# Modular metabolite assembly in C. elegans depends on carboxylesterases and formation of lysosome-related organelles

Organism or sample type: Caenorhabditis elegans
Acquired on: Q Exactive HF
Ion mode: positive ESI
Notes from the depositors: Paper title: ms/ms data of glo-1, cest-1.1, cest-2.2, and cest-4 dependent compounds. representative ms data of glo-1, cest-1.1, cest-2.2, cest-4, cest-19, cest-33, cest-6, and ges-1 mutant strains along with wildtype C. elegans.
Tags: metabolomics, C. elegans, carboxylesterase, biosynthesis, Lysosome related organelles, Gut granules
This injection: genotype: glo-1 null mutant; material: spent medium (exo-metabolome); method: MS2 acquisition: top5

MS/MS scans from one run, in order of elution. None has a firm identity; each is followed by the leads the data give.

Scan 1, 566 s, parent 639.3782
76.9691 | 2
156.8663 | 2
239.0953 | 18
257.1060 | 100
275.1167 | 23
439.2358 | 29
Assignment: Tentative formulas, best first: C32H55N4O7S+ (95% of fragment height). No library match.

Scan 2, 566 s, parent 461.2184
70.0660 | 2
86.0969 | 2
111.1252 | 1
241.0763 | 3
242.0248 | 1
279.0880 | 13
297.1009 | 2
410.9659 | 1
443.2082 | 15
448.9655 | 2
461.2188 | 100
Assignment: Ion formula probably C26H29N4O4+. (p = 0.74).
Fragment ions: 70.0660 = C4H8N+; 86.0969 = C5H12N+; 241.0763 = C17H9N2+; 279.0880 = C15H11N4O2+; 297.1009 = C17H15NO4+•; 461.2188 = C26H29N4O4+ precursor

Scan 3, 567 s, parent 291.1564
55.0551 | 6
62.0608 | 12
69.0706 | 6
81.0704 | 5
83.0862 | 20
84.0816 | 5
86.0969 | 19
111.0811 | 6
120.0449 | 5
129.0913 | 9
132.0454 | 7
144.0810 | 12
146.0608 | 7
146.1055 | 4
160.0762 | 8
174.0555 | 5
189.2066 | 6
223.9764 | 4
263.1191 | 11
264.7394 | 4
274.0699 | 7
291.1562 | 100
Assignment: Small ions: 144.0810 C10H10N+, 129.0913 C7H13O2+, 111.0811 C7H11O+, 86.0969 C5H12N+, 84.0816 C5H10N+, 83.0862 C6H11+, 81.0704 C6H9+, 69.0706 C5H9+, 62.0608 C2H8NO+. No formula scored well. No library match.

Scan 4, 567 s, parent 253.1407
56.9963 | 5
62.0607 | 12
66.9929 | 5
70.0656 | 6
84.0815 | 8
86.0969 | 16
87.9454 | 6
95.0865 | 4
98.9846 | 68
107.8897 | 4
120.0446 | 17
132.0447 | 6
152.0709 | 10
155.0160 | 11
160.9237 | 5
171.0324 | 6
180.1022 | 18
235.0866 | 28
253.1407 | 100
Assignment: Small ions: 86.0969 C5H12N+, 84.0815 C5H10N+, 70.0656 C4H8N+, 62.0607 C2H8NO+. No formula scored well. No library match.

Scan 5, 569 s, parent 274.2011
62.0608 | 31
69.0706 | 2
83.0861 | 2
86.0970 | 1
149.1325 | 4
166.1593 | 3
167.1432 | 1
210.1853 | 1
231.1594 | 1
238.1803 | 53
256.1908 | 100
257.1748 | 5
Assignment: The ion is C14H28NO4+.

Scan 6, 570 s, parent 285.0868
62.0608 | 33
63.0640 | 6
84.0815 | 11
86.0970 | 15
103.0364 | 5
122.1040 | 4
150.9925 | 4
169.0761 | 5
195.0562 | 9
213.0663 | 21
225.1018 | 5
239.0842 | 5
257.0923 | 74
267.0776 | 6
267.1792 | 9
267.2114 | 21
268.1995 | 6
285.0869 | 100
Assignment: Losses from the precursor: CO to 257.0923. Small ions: 86.0970 C5H12N+, 84.0815 C5H10N+, 62.0608 C2H8NO+. No formula scored well. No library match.

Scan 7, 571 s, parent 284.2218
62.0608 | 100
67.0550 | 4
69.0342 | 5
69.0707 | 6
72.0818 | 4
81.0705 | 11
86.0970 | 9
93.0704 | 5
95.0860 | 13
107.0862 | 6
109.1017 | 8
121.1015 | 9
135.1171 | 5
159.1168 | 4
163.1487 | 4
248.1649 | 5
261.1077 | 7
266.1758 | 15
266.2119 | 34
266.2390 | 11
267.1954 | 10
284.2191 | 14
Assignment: Likely formula C16H29NO3 ([M+H]+, ion C16H30NO3+). (p = 0.81).
Fragment ions: 62.0608 = C2H8NO+; 69.0342 = C4H5O+; 69.0707 = C5H9+; 81.0705 = C6H9+; 86.0970 = C5H12N+; 93.0704 = C7H9+; 95.0860 = C7H11+; 107.0862 = C8H11+; 109.1017 = C8H13+; 121.1015 = C9H13+; 135.1171 = C10H15+; 163.1487 = C12H19+; 266.2119 = C16H28NO2+ (H2O lost)

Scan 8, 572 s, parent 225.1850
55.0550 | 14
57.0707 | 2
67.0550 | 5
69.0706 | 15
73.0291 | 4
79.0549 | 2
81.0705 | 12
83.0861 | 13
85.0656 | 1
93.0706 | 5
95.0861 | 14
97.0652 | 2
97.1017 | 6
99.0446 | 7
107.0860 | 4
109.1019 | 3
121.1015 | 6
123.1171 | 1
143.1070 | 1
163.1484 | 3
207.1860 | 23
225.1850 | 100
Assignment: The ion is C14H25O2+. May be an in-source fragment. (p = 1.00).
Fragment ions: 55.0550 = C4H7+; 57.0707 = C4H9+; 67.0550 = C5H7+; 69.0706 = C5H9+; 73.0291 = C3H5O2+; 79.0549 = C6H7+; 81.0705 = C6H9+; 83.0861 = C6H11+; 85.0656 = C5H9O+; 93.0706 = C7H9+; 95.0861 = C7H11+; 97.0652 = C6H9O+; 97.1017 = C7H13+; 99.0446 = C5H7O2+; 107.0860 = C8H11+; 109.1019 = C8H13+; 121.1015 = C9H13+; 123.1171 = C9H15+; 143.1070 = C8H15O2+ (C6H10 lost); 163.1484 = C12H19+ (C2H6O2 lost); 225.1850 = C14H25O2+ precursor

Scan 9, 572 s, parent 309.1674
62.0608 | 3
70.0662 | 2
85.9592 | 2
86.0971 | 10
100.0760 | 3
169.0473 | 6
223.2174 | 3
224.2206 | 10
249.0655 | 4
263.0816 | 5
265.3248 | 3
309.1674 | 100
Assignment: Small ions: 100.0760 C5H10NO+, 86.0971 C5H12N+, 62.0608 C2H8NO+. No formula scored well. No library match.

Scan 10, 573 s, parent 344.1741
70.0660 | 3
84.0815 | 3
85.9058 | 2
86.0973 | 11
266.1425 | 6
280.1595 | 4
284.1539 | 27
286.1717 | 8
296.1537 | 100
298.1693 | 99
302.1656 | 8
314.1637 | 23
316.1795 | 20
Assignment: Losses from the precursor: CO to 316.1795, CH2O to 314.1637, CH2O2 to 298.1693, C2H4O2 to 284.1539. Small ions: 86.0973 C5H12N+. Tentative formulas, best first: C13H30NO7S+ (75% of fragment height). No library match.

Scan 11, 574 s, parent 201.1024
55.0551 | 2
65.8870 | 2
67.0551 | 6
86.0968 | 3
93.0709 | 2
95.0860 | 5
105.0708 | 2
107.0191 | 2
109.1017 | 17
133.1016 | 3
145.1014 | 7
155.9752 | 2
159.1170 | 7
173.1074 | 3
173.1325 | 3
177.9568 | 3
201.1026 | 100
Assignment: Ion formula probably C12H13N2O+.

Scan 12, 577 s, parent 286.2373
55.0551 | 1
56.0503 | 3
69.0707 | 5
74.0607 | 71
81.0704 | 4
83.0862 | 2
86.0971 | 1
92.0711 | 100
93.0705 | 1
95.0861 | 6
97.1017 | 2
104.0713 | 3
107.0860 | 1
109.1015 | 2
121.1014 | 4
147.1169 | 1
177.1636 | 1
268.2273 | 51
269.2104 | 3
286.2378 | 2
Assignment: Likely formula C16H31NO3 ([M+H]+, ion C16H32NO3+). (p = 0.84).
Fragment ions: 69.0707 = C5H9+; 74.0607 = C3H8NO+; 92.0711 = C3H10NO2+; 95.0861 = C7H11+; 121.1014 = C9H13+; 268.2273 = C16H30NO2+ (H2O lost); 286.2378 = C16H32NO3+ precursor

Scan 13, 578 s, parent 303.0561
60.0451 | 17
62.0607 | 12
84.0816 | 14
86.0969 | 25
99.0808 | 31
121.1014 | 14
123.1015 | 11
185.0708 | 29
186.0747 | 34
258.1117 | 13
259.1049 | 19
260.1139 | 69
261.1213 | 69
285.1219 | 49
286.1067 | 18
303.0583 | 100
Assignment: The ion is C16H12N2NaOS+. Another ion of the same compound would help confirm this.

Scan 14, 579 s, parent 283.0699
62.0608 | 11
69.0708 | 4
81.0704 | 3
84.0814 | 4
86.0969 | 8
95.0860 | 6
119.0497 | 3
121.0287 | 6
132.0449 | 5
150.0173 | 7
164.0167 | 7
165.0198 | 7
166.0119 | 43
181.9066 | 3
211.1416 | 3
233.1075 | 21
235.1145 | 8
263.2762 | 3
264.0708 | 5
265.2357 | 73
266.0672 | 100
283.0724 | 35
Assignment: Small ions: 86.0969 C5H12N+. No formula scored well. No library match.

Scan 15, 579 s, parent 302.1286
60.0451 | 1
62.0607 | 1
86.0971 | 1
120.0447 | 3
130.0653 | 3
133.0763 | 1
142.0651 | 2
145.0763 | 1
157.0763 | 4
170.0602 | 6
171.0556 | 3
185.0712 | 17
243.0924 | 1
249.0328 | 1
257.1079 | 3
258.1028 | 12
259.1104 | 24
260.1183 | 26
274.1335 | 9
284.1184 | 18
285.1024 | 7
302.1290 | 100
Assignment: The ion is C19H16N3O+.

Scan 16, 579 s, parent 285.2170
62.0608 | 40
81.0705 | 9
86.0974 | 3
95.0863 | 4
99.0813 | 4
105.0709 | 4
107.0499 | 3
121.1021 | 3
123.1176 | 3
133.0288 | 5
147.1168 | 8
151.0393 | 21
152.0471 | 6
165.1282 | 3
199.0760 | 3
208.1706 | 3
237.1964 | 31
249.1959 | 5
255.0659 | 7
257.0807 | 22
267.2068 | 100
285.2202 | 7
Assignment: Likely formula C15H28N2O3 ([M+H]+, ion C15H29N2O3+).

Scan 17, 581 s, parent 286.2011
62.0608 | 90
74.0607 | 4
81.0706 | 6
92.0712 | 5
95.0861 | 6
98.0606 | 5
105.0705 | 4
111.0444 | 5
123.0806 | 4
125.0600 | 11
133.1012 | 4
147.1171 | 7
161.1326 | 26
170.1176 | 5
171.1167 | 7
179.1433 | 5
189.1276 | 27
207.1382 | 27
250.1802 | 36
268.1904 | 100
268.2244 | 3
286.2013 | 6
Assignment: The ion is C15H28NO4+. (p = 1.00).
Fragment ions: 62.0608 = C2H8NO+; 74.0607 = C3H8NO+; 81.0706 = C6H9+; 92.0712 = C3H10NO2+; 95.0861 = C7H11+; 98.0606 = C5H8NO+; 111.0444 = C6H7O2+; 125.0600 = C7H9O2+; 147.1171 = C11H15+; 161.1326 = C12H17+; 170.1176 = C9H16NO2+; 171.1167 = C13H15+; 179.1433 = C12H19O+; 189.1276 = C13H17O+ (C2H11NO3 lost); 207.1382 = C13H19O2+ (C2H9NO2 lost); 286.2013 = C15H28NO4+ precursor

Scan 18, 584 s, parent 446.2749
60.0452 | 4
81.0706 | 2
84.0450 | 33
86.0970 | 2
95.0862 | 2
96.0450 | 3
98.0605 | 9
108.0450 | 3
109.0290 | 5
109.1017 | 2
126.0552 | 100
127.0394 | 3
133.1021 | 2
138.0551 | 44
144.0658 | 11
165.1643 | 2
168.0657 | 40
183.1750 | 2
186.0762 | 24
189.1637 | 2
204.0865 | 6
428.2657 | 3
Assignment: Likely formula C22H39NO8 ([M+H]+, ion C22H40NO8+). (p = 0.84).
Fragment ions: 84.0450 = C4H6NO+; 98.0605 = C5H8NO+; 109.0290 = C6H5O2+; 126.0552 = C6H8NO2+; 138.0551 = C7H8NO2+; 144.0658 = C6H10NO3+; 168.0657 = C8H10NO3+; 186.0762 = C8H12NO4+
Ranked candidates for C22H39NO8 [M+H]+: CCCCCCCCCCCC(=O)CC(=O)N(C(C)=O)C1C(O)OC(CO)C(O)C1O (in silico) 13%; other 87%

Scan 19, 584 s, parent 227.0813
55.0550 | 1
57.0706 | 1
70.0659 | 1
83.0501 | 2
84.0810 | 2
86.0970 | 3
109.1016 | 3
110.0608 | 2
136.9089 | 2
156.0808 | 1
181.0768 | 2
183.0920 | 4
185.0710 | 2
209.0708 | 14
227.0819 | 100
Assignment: Likely formula C13H10N2O2 ([M+H]+, ion C13H11N2O2+).

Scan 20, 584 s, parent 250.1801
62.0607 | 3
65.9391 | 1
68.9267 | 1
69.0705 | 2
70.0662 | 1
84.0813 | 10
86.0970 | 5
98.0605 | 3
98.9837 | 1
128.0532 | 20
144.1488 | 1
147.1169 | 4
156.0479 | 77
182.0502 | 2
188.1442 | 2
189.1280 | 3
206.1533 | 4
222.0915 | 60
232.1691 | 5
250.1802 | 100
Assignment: Ion formula probably C15H24NO2+. Much of the strong signal is not assigned to this ion.

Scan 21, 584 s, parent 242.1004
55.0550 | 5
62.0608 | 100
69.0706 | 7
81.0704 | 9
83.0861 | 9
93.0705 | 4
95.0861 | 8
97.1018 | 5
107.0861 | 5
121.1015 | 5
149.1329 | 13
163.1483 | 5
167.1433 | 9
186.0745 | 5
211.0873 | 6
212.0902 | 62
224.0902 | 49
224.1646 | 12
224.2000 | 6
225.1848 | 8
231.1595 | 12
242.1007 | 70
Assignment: Losses from the precursor: H2O to 224.0902, CH2O to 212.0902. Small ions: 83.0861 C6H11+, 81.0704 C6H9+, 69.0706 C5H9+. No formula scored well. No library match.

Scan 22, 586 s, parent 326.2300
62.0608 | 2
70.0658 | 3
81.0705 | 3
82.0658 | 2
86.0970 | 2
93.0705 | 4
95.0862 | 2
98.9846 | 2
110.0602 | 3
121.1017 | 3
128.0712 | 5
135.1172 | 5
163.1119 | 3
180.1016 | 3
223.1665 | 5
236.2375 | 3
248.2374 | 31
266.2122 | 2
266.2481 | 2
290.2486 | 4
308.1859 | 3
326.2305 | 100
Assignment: The ion is C16H33NNaO4+. Another ion of the same compound would help confirm this.
